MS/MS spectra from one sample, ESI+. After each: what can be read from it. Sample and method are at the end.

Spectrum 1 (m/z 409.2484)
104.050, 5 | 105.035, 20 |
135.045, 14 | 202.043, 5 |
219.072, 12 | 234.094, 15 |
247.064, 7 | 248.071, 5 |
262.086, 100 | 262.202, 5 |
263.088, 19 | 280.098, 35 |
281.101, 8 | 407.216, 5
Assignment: Best ion formula, uncertain: C25H33N2O3+. This ion alone may not settle the call. Much of the strong signal is not assigned to this ion. Elutes at 7.1 min.

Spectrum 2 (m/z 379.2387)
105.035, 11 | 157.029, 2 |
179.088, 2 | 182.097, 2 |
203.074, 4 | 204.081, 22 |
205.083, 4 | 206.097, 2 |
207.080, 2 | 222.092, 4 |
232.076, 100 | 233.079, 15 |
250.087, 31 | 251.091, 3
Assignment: Tentatively Octocrylene, CCCCC(CC)COC(=O)C(C#N)=C(c1ccccc1)c1ccccc1 (C24H27NO2, [M+NH4]+). Much of the strong signal is not assigned to this ion. Elutes at 7.2 min.

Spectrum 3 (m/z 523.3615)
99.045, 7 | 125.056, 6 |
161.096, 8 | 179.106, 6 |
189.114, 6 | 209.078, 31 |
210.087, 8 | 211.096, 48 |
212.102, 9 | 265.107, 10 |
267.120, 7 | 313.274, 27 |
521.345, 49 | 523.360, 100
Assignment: Ion formula C28H52NaO7+; adduct and structure open. Class: Glycerolipids. (p = 1.00). Elutes at 7.7 min.
Annotated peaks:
- m/z 523.360 C28H52NaO7+ (precursor)
- m/z 313.274 C19H37O3+
- m/z 267.120 C12H20NaO5+
- m/z 209.078 C9H14NaO4+
- m/z 179.106 C11H15O2+
- m/z 161.096 C11H13O+
- m/z 99.045 C5H7O2+

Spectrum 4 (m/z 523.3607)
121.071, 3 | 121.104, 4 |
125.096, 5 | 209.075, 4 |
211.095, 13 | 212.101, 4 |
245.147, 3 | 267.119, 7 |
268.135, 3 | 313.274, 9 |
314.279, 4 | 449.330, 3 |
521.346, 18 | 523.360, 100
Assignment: Ion formula C28H52NaO7+; adduct and structure open. This scan alone may not settle the call. Elutes at 7.7 min.

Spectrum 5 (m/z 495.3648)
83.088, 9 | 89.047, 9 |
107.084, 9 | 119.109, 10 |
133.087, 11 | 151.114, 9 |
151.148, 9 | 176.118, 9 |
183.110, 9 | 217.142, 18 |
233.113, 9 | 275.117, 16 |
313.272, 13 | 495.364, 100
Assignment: Best ion formula, uncertain: C27H52NaO6+. This ion alone may not settle the call. Elutes at 7.7 min.

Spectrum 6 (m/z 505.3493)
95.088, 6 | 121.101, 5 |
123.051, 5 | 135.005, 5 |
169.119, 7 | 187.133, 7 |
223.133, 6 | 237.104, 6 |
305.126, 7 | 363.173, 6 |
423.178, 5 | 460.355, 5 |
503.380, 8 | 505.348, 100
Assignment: Best ion formula, uncertain: C28H50NaO6+. This scan alone may not settle the call. Elutes at 8.0 min.

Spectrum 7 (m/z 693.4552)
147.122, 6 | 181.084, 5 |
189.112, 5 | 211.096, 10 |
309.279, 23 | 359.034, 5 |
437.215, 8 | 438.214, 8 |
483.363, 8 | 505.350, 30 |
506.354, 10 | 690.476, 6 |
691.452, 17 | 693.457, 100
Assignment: Ion formula C37H66NaO10+; adduct and structure open. This scan alone may not settle the call. Elutes at 8.1 min.

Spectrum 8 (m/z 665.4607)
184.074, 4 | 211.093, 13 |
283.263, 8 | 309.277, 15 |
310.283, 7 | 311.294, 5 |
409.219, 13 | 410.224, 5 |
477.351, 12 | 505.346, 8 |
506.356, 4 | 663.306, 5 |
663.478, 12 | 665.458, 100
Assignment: Best ion formula, uncertain: C36H66NaO9+. Elutes at 8.2 min.

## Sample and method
Species: Homo sapiens
Instrument: maXis
This injection: side: Right; clinical group: transplant recipients, chronic illness; treatment: immunosuppressant therapy after organ transplant; time: clinic visit; material: hand skin swab; method: reverse phase C18, ESI positive, maXis Impact HD; extract: methanol 100%
Project: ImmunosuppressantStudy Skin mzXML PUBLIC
